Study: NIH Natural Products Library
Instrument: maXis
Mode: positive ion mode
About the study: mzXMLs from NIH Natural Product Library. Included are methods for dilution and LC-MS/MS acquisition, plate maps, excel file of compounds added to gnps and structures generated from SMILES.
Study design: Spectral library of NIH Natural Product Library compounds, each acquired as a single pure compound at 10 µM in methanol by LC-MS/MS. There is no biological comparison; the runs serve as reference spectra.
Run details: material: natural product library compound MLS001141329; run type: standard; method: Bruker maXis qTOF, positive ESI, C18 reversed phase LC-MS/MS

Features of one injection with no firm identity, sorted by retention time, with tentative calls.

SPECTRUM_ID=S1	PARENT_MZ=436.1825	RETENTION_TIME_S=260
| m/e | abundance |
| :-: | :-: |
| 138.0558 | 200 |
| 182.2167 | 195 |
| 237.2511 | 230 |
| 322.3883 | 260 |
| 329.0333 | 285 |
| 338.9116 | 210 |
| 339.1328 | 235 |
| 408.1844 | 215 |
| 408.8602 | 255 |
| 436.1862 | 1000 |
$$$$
The ion is C22H27N3NaO5+. This ion alone may not settle the call.

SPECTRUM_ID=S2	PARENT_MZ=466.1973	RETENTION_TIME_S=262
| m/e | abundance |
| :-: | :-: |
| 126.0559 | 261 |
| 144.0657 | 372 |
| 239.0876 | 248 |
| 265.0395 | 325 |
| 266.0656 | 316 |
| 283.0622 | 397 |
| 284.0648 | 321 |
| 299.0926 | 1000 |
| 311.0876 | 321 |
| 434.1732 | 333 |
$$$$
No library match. Formula: undetermined. Mass differences fit CH4O to 434.1732.

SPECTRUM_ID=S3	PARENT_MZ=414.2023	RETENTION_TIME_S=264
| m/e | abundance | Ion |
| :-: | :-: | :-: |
| 116.0715 | 485 | C5H10NO2+ |
| 130.0659 | 1000 | C9H8N+ |
| 131.0705 | 198 |  |
| 132.0806 | 369 | C9H10N+ |
| 158.0590 | 198 | C10H8NO+ |
| 175.0840 | 180 |  |
| 187.0874 | 683 | C11H11N2O+ |
| 201.0628 | 203 |  |
| 203.0827 | 882 | C11H11N2O2+ |
| 204.0829 | 172 | C15H10N+ |
$$$$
[M+H]+ of C22H27N3O5; best candidate, uncertain: O=C(O)C1CCCN1C(=O)CCCCCN1C(=O)C2Cc3ccccc3CN2C1=O. Likely class: Carboxylic acids and derivatives.
Chance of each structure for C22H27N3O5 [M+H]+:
  62% O=C(O)C1CCCN1C(=O)CCCCCN1C(=O)C2Cc3ccccc3CN2C1=O
  38% something else

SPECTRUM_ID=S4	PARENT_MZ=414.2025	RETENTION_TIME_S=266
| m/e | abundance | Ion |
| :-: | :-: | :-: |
| 116.0716 | 337 | C5H10NO2+ |
| 130.0654 | 945 | C9H8N+ |
| 131.0697 | 154 |  |
| 132.0815 | 438 | C9H10N+ |
| 187.0883 | 804 | C11H11N2O+ |
| 201.0652 | 127 | C11H9N2O2+ |
| 203.0827 | 1000 | C11H11N2O2+ |
| 212.1327 | 139 |  |
| 215.0846 | 182 |  |
| 299.1427 | 180 |  |
$$$$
[M+H]+ of C22H27N3O5; best candidate, uncertain: O=C(O)C1CCCN1C(=O)CCCCCN1C(=O)C2Cc3ccccc3CN2C1=O. Likely class: Carboxylic acids and derivatives.
Chance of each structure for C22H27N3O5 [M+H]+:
  62% O=C(O)C1CCCN1C(=O)CCCCCN1C(=O)C2Cc3ccccc3CN2C1=O
  38% something else

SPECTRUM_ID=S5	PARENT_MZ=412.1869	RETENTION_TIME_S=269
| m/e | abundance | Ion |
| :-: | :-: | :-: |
| 116.0705 | 492 | C5H10NO2+ |
| 117.0704 | 106 | C9H9+ |
| 130.0656 | 1000 | C9H8N+ |
| 131.0703 | 171 |  |
| 158.0599 | 109 | C10H8NO+ |
| 177.9435 | 94 |  |
| 203.0829 | 124 | C11H11N2O2+ |
| 212.1330 | 270 |  |
| 271.1511 | 97 | C21H19+ loss of CH7N3O5 |
| 297.1241 | 240 | C17H17N2O3+ loss of C5H9NO2 |
$$$$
Best ion formula, uncertain: C22H26N3O5+.

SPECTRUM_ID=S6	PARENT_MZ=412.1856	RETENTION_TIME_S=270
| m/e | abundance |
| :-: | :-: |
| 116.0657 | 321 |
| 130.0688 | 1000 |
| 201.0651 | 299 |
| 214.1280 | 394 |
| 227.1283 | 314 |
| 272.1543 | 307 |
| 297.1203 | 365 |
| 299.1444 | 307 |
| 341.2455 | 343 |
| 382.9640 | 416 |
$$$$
Best ion formula, uncertain: C22H26N3O5+. A better scan would help confirm this. Much of the strong signal is not assigned to this ion.

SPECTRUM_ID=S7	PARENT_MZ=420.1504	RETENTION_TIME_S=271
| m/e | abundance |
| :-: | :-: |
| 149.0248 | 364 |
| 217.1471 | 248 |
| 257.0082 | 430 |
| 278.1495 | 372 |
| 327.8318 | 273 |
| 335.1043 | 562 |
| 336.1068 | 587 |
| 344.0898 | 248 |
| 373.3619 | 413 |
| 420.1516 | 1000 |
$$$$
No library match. Tentative formulas, best first: C21H21F3N3O3+ (80% of fragment height); C24H20F2N3O2+ (80% of fragment height).

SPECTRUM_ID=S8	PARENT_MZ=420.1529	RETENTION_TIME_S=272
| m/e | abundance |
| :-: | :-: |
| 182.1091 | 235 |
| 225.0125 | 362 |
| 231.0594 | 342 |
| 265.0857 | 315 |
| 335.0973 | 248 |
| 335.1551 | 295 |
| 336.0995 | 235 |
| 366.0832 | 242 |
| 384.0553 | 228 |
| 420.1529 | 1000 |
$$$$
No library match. Tentative formulas, best first: C21H21F3N3O3+ (64% of fragment height).

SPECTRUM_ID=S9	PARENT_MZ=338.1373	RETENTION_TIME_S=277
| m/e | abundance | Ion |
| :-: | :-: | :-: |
| 174.0701 | 57 |  |
| 189.0882 | 87 | C10H14NaO2+ loss of C8H7NO2 |
| 198.0986 | 63 |  |
| 217.0925 | 101 |  |
| 218.0944 | 94 | C14H13NNa+ loss of C4H8O4 |
| 220.0310 | 60 |  |
| 257.0757 | 63 |  |
| 304.0944 | 123 |  |
| 323.1261 | 63 |  |
| 338.1375 | 1000 | precursor |
$$$$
[M+Na]+ of C18H21NO4; best candidate, uncertain: COc1ccc2c(C)c(CCC(=O)NC3CC3)c(=O)oc2c1C. This ion alone may not settle the call.

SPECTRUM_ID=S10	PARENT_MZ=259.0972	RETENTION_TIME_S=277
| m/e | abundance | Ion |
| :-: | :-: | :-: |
| 131.0517 | 133 |  |
| 131.0863 | 80 | C10H11+ loss of C5H4O4 |
| 143.0510 | 78 | C10H7O+ loss of C5H8O3 |
| 145.0654 | 257 | C10H9O+ loss of C5H6O3 |
| 157.0624 | 100 |  |
| 158.0730 | 205 |  |
| 174.0691 | 371 |  |
| 189.0912 | 269 | C12H13O2+ loss of C3H2O2 |
| 217.0864 | 1000 | C13H13O3+ loss of C2H2O |
| 218.0886 | 117 |  |
$$$$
Ion C15H15O4+, likely [M+H]+ of C15H14O4; structure open.
Chance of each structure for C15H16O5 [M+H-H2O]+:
  15% COc1ccc2c(C)c(CCC(=O)O)c(=O)oc2c1C
  85% something else

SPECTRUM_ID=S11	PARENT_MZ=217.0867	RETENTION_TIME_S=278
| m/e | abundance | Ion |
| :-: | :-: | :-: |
| 115.0530 | 364 | C9H7+ loss of C4H6O3 |
| 128.0613 | 314 |  |
| 131.0495 | 612 | C9H7O+ loss of C4H6O2 |
| 145.0657 | 481 | C10H9O+ loss of C3H4O2 |
| 146.0743 | 845 |  |
| 173.0613 | 372 | C11H9O2+ loss of C2H4O |
| 174.0685 | 589 |  |
| 176.0502 | 287 |  |
| 189.0918 | 636 | C12H13O2+ loss of CO |
| 217.0843 | 1000 | precursor |
$$$$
Best ion formula, uncertain: C13H13O3+.

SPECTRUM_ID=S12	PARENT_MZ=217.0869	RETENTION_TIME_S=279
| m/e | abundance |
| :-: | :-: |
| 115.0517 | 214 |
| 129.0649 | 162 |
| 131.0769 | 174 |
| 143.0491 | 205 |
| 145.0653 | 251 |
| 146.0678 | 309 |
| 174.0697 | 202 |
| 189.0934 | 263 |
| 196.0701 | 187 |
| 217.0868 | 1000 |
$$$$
Best ion formula, uncertain: C13H13O3+. Much of the strong signal is not assigned to this ion.

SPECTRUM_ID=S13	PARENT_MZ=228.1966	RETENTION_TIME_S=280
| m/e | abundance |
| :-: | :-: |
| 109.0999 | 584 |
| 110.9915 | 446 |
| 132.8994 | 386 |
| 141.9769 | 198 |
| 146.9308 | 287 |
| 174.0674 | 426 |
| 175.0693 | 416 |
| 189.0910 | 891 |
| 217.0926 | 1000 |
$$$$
Best ion formula, uncertain: C13H26NO2+. A better scan would help confirm this. Much of the strong signal is not assigned to this ion.

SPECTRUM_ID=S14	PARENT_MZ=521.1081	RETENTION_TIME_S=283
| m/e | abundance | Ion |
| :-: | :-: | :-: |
| 146.0633 | 687 |  |
| 174.0779 | 703 | C7H12NO4+ |
| 175.0325 | 313 |  |
| 197.0700 | 1000 |  |
| 199.0907 | 417 |  |
| 231.0445 | 681 |  |
| 249.0571 | 511 | C16H9O3+ |
| 281.0285 | 313 |  |
| 321.0401 | 401 |  |
| 338.0182 | 319 | C16H10ClNNaO4+ loss of C9H13NO3 |
$$$$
Ion C25H23ClN2NaO7+, likely [M+Na]+ of C25H23ClN2O7; structure open. This ion alone may not settle the call.

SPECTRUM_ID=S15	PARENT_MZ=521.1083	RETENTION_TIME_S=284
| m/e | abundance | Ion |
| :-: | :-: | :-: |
| 146.0631 | 359 |  |
| 160.0775 | 260 | C10H10NO+ |
| 172.0800 | 217 |  |
| 197.0686 | 1000 |  |
| 198.0756 | 185 |  |
| 201.0669 | 201 |  |
| 231.0485 | 391 |  |
| 249.0506 | 151 |  |
| 319.0325 | 578 |  |
| 521.1091 | 388 | precursor |
$$$$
Best ion formula, uncertain: C25H23ClN2NaO7+. This ion alone may not settle the call.

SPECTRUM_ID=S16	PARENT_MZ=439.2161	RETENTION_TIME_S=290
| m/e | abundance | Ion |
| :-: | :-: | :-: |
| 104.0580 | 355 |  |
| 109.0473 | 726 | C4H10FS+ |
| 112.0757 | 1000 | C6H10NO+ |
| 155.1634 | 341 |  |
| 183.1167 | 615 |  |
| 239.0947 | 422 |  |
| 248.0893 | 348 |  |
| 252.0802 | 355 |  |
| 308.1806 | 837 |  |
| 365.1434 | 319 | C17H22FN4O2S+ loss of C4H10O |
$$$$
[M+H]+ of C21H31FN4O3S, probably CSCCC(N)C(=O)N1CCC(C(=O)NC(C)C(=O)NCc2ccc(F)cc2)CC1.
Chance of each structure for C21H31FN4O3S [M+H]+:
  83% CSCCC(N)C(=O)N1CCC(C(=O)NC(C)C(=O)NCc2ccc(F)cc2)CC1
  17% something else

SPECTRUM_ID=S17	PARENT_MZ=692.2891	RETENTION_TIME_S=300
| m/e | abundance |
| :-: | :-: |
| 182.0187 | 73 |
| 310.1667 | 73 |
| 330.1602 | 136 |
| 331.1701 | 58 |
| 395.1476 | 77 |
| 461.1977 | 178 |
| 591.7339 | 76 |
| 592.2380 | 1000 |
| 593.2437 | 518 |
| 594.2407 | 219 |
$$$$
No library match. Tentative formulas, best first: C34H46NO14+ (81% of fragment height).

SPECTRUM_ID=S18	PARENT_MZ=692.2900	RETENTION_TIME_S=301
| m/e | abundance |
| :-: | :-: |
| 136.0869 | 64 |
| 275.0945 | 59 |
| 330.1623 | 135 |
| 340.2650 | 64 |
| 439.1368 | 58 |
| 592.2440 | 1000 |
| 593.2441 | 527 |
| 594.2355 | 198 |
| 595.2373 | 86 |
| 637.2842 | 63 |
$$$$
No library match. Tentative formulas, best first: C34H46NO14+ (85% of fragment height).

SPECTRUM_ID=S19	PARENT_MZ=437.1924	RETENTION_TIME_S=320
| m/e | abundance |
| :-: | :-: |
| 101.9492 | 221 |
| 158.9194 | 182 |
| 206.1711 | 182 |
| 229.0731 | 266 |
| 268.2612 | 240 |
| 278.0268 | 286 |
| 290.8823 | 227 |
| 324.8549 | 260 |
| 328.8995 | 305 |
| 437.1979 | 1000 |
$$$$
Best ion formula, uncertain: C24H30NaO6+. A better scan would help confirm this. Much of the strong signal is not assigned to this ion.

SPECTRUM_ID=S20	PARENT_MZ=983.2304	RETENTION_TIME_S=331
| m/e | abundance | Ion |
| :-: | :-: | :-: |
| 154.0417 | 109 | C8H9ClN+ |
| 166.0426 | 454 | C9H9ClN+ |
| 168.0402 | 133 |  |
| 253.0869 | 155 |  |
| 265.0876 | 504 |  |
| 266.0915 | 99 |  |
| 446.1161 | 211 |  |
| 492.1239 | 1000 |  |
| 493.1277 | 301 |  |
| 494.1213 | 229 |  |
$$$$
[2M+H]+ of C27H22ClNO6; best candidate, uncertain: Cc1c(OCC(=O)NC(Cc2ccc(Cl)cc2)C(=O)O)ccc2c(-c3ccccc3)cc(=O)oc12. Likely class: Neoflavonoids. This ion alone may not settle the call.

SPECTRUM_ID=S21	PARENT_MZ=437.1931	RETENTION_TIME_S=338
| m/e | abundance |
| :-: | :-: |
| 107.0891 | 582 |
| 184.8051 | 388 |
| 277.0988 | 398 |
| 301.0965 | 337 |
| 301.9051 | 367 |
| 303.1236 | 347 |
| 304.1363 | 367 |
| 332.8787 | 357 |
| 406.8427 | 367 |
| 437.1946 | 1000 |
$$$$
Best ion formula, uncertain: C24H30NaO6+. This ion alone may not settle the call. Much of the strong signal is not assigned to this ion.

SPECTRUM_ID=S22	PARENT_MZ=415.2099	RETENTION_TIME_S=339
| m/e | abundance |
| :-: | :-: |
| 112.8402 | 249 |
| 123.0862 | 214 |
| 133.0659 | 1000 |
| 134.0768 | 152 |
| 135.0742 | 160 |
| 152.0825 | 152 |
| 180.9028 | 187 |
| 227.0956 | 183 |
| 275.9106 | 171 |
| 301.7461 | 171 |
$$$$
Best ion formula, uncertain: C24H31O6+. A better scan would help confirm this. Much of the strong signal is not assigned to this ion.

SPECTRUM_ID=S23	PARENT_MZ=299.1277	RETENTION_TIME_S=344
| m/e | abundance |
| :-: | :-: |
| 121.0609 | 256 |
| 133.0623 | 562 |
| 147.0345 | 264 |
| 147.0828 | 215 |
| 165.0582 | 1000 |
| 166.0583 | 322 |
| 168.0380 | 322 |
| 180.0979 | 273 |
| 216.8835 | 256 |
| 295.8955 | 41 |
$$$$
The ion is C18H19O4+. Much of the strong signal is not assigned to this ion.

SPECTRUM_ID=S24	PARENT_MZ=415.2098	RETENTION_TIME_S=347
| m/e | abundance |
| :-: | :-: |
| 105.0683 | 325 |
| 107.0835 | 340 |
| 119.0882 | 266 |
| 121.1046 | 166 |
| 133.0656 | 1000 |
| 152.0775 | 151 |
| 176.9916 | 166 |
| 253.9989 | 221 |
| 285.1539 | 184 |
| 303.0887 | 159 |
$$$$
Best ion formula, uncertain: C24H31O6+. A better scan would help confirm this. Much of the strong signal is not assigned to this ion.

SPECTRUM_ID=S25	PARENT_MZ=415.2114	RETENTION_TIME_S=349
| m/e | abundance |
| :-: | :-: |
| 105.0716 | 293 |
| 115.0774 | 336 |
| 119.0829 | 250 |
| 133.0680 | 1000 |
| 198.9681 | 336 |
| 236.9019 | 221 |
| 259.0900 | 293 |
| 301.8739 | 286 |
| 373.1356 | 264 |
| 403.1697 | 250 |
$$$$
Best ion formula, uncertain: C24H31O6+. A better scan would help confirm this. Much of the strong signal is not assigned to this ion.

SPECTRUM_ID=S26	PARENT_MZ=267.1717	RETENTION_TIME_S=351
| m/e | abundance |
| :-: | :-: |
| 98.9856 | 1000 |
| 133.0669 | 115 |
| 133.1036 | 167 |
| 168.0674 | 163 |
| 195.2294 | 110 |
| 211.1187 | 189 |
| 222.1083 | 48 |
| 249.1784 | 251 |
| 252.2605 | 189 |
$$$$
Best ion formula, uncertain: C12H28O4P+. Much of the strong signal is not assigned to this ion.

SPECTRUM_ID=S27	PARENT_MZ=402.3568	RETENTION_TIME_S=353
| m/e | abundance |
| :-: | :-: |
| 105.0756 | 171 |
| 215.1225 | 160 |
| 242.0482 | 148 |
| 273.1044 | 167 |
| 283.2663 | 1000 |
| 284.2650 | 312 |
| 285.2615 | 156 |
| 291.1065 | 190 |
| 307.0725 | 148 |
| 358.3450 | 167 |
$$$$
Best ion formula, uncertain: C23H48NO4+. A better scan would help confirm this. Much of the strong signal is not assigned to this ion.

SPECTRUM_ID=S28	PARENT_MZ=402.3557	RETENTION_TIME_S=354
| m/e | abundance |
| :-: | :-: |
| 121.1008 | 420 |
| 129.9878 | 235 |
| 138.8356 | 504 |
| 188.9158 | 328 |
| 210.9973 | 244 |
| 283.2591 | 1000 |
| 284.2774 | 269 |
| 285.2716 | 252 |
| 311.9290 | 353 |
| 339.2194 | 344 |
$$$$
Best ion formula, uncertain: C23H48NO4+. A better scan would help confirm this. Much of the strong signal is not assigned to this ion.

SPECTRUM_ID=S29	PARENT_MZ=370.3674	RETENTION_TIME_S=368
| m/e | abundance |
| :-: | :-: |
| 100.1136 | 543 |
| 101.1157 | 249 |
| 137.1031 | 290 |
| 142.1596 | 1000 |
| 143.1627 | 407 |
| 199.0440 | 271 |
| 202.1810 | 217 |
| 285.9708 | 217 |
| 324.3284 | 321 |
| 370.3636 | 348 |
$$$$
Best ion formula, uncertain: C23H48NO2+. Much of the strong signal is not assigned to this ion.

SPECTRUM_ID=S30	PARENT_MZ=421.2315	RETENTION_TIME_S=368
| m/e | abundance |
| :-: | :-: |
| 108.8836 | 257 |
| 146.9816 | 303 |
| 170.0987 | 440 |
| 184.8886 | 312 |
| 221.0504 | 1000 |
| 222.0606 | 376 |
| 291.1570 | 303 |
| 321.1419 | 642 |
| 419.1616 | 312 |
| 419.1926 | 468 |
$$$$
The ion is C18H39NaO7P+.

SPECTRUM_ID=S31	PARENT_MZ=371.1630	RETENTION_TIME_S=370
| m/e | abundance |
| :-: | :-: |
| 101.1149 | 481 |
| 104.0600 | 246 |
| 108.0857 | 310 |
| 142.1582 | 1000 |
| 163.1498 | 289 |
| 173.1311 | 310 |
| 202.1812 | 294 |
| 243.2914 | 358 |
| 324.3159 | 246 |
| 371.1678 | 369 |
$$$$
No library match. Formula: undetermined. Small ions: 163.1498 C12H19+, 142.1582 C9H20N+.

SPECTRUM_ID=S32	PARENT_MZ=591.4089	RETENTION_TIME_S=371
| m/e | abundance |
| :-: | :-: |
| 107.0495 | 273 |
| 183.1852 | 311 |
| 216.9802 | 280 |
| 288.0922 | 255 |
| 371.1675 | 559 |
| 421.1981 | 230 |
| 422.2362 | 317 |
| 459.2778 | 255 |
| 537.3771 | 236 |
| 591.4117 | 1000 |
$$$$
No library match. Formula: undetermined. Mass differences fit 3 H2O to 537.3771.

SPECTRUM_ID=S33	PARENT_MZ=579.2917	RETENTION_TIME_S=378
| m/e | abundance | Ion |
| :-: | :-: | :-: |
| 226.7567 | 110 |  |
| 240.9546 | 167 |  |
| 242.9618 | 169 |  |
| 301.1430 | 1000 |  |
| 302.1431 | 353 |  |
| 310.1705 | 115 |  |
| 313.1887 | 110 | C13H29O8+ |
| 320.1588 | 112 |  |
| 389.1509 | 100 |  |
| 411.1355 | 150 |  |
$$$$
Best ion formula, uncertain: C32H44NaO8+. A better scan would help confirm this.

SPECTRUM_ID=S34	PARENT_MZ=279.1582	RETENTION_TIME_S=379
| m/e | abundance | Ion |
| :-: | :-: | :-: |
| 111.9329 | 64 |  |
| 116.9660 | 57 |  |
| 121.0264 | 118 |  |
| 146.0227 | 82 |  |
| 149.0231 | 1000 | C8H5O3+ loss of C8H18O |
| 150.0273 | 102 |  |
| 150.0594 | 70 |  |
| 178.0311 | 79 |  |
| 199.9659 | 63 |  |
| 214.0206 | 61 |  |
$$$$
Ion C16H23O4+, likely [M+H]+ of C16H22O4; structure open.
Chance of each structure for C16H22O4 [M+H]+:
  30% Dibutyl phthalate, CCCCOC(=O)c1ccccc1C(=O)OCCCC
  6% Diisobutyl phthalate, CC(C)COC(=O)c1ccccc1C(=O)OCC(C)C
  64% something else
